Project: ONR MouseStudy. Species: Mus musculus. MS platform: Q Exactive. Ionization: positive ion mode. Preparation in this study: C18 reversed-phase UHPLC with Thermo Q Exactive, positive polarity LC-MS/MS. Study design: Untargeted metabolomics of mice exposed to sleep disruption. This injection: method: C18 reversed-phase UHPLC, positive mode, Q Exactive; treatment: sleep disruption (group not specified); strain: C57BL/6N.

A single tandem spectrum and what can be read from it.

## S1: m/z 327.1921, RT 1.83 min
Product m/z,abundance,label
327.190,1000,C16H27N2O5+ precursor
70.065,560,C4H8N+
210.113,557,C11H16NO3+
116.071,503,C5H10NO2+
86.097,431,C5H12N+
215.139,241,C10H19N2O3+
72.081,232,C4H10N+
185.165,183,C10H21N2O+
164.093,172,
84.081,172,C5H10N+
309.180,142,C16H25N2O4+
192.102,118,C11H14NO2+
183.149,118,C10H19N2O+
89.060,114,C4H9O2+
250.107,103,C13H16NO4+
229.154,98,C11H21N2O3+
213.160,93,C11H21N2O2+
164.107,90,C10H14NO+
101.060,85,C5H9O2+
110.060,84,C6H8NO+
292.118,84,
120.081,76,C8H10N+
-> Best ion formula, uncertain: C16H27N2O5+. This scan alone may not settle the call.
